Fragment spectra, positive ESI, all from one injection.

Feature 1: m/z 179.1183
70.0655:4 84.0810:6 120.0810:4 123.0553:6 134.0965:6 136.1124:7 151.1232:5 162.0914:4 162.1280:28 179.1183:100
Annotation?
The ion is C10H15N2O+. May be an in-source fragment. It comes off at 154 s.
Fragment ions: 70.0655 = C4H8N+; 84.0810 = C5H10N+ (C5H5NO lost); 120.0810 = C8H10N+ (C2H5NO lost); 123.0553 = C6H7N2O+ (C4H8 lost); 134.0965 = C9H12N+ (CH3NO lost); 136.1124 = C9H14N+ (HNCO lost); 151.1232 = C9H15N2+ (CO lost); 162.0914 = C10H12NO+ (NH3 lost); 179.1183 = C10H15N2O+ (precursor)

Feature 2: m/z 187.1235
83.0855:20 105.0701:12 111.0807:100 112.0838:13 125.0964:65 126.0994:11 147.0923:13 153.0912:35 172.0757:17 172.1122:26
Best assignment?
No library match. No confident formula. Fragments with one fitting formula: 172.1122 C12H14N+, 147.0923 C9H11N2+, 105.0701 C8H9+, 83.0855 C6H11+. It comes off at 153 s.

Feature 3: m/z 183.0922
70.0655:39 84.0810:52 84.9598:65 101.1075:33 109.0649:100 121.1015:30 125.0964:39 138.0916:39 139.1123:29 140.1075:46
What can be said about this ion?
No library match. No confident formula. Fragments with one fitting formula: 121.1015 C9H13+. It comes off at 150 s.

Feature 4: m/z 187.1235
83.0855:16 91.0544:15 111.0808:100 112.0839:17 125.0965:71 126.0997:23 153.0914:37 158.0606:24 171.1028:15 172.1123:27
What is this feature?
Best ion formula, uncertain: C12H15N2+. The call may need more than this one scan. Some main peaks are unassigned, so the spectrum may be mixed. It comes off at 152 s.

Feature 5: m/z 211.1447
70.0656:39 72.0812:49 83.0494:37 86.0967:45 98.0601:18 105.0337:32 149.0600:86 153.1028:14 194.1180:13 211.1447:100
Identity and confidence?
Ion C11H19N2O2+, likely [M+H]+ of C11H18N2O2; structure open. It comes off at 153 s.
Possible structures for C11H18N2O2 [M+H]+ (probability): 3-methyl-N-(2-oxoazepan-3-yl)but-2-enamide, CC(C)=CC(=O)NC1CCCCNC1=O: 0.08; Cyclo(proline-leucine), CC(C)CC1NC(=O)C2CCCN2C1=O: 0.04; none of these: 0.88
Fragment ions: 70.0656 = C4H8N+; 72.0812 = C4H10N+; 83.0494 = C5H7O+; 86.0967 = C5H12N+; 98.0601 = C5H8NO+; 105.0337 = C7H5O+; 153.1028 = C8H13N2O+ (C3H6O lost); 194.1180 = C11H16NO2+ (NH3 lost); 211.1447 = C11H19N2O2+ (precursor)

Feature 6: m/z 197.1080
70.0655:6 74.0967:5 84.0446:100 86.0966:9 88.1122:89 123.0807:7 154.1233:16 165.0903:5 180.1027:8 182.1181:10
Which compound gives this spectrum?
Best ion formula, uncertain: C13H13N2+. Another ion of the same compound would help confirm this. Some main peaks are unassigned, so the spectrum may be mixed. It comes off at 154 s.

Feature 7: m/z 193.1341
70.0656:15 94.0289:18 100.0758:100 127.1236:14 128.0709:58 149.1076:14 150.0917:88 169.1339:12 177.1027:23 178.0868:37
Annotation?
Best ion formula, uncertain: C11H17N2O+. It comes off at 152 s.
Fragment ions: 70.0656 = C4H8N+; 94.0289 = C5H4NO+ (C6H13N lost); 100.0758 = C5H10NO+ (C6H7N lost); 127.1236 = C7H15N2+ (C4H2O lost); 149.1076 = C9H13N2+ (C2H4O lost); 150.0917 = C9H12NO+ (C2H5N lost); 177.1027 = C10H13N2O+ (CH4 lost)

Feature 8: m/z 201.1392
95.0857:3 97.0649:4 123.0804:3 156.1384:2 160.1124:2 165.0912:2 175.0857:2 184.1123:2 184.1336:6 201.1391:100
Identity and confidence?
Best ion formula, uncertain: C13H17N2+. A better scan would help confirm this. It comes off at 153 s.

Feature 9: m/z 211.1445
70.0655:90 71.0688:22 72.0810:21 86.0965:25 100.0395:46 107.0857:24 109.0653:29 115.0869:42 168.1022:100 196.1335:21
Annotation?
Best ion formula, uncertain: C11H19N2O2+. It comes off at 149 s.
Fragment ions: 70.0655 = C4H8N+; 72.0810 = C4H10N+; 86.0965 = C5H12N+; 100.0395 = C4H6NO2+; 107.0857 = C8H11+; 109.0653 = C7H9O+; 115.0869 = C5H11N2O+ (C6H8O lost); 168.1022 = C9H14NO2+ (C2H5N lost)

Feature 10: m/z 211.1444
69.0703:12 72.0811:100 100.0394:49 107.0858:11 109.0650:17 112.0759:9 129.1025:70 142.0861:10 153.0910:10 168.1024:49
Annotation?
Ion C11H19N2O2+, likely [M+H]+ of C11H18N2O2; structure open. It comes off at 154 s.
Fragment ions: 69.0703 = C5H9+; 72.0811 = C4H10N+; 100.0394 = C4H6NO2+; 107.0858 = C8H11+; 109.0650 = C7H9O+; 112.0759 = C6H10NO+ (C5H9NO lost); 129.1025 = C6H13N2O+ (C5H6O lost); 142.0861 = C7H12NO2+ (C4H7N lost); 153.0910 = C9H13O2+ (C2H6N2 lost); 168.1024 = C9H14NO2+ (C2H5N lost)

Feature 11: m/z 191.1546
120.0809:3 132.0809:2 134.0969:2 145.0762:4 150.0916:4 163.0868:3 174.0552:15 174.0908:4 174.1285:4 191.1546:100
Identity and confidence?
Best ion formula, uncertain: C12H19N2+. A better scan would help confirm this. It comes off at 154 s.

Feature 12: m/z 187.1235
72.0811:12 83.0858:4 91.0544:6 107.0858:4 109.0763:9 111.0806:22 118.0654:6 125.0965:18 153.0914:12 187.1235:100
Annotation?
Best ion formula, uncertain: C12H15N2+. The call may need more than this one scan. It comes off at 153 s.

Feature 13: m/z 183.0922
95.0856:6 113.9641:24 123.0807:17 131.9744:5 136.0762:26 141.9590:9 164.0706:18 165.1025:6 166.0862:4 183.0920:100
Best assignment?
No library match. No confident formula. Fragments with one fitting formula: 95.0856 C7H11+. It comes off at 152 s.

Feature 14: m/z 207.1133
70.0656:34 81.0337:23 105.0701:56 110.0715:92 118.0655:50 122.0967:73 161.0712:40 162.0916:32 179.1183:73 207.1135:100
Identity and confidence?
Ion C11H15N2O2+, likely [M+H]+ of C11H14N2O2; structure open. It comes off at 150 s.
Fragment ions: 70.0656 = C4H8N+; 81.0337 = C5H5O+; 105.0701 = C8H9+; 118.0655 = C8H8N+ (C3H7NO2 lost); 122.0967 = C8H12N+ (C3H3NO2 lost); 161.0712 = C9H9N2O+ (C2H6O lost); 162.0916 = C10H12NO+ (CH3NO lost); 179.1183 = C10H15N2O+ (CO lost); 207.1135 = C11H15N2O2+ (precursor)

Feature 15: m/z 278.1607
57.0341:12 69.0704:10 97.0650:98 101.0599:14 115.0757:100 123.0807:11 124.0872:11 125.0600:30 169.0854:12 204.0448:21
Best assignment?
Ion C12H24NO6+, likely [M+NH4]+ of C12H20O6; structure open. It comes off at 150 s.
Fragment ions: 57.0341 = C3H5O+; 69.0704 = C5H9+; 97.0650 = C6H9O+; 101.0599 = C5H9O2+; 115.0757 = C6H11O2+; 123.0807 = C8H11O+; 125.0600 = C7H9O2+; 169.0854 = C9H13O3+

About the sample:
Organism or sample type: Homo sapiens
Instrument: Q Exactive
Preparation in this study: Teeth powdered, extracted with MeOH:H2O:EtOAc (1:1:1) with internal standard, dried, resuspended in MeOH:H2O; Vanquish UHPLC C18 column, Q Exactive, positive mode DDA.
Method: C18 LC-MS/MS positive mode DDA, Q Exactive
Material: tooth crown (enamel and dentin)
Treatment: hydrogen peroxide bleaching
Title: phase 3 300 human teeth samples
MassIVE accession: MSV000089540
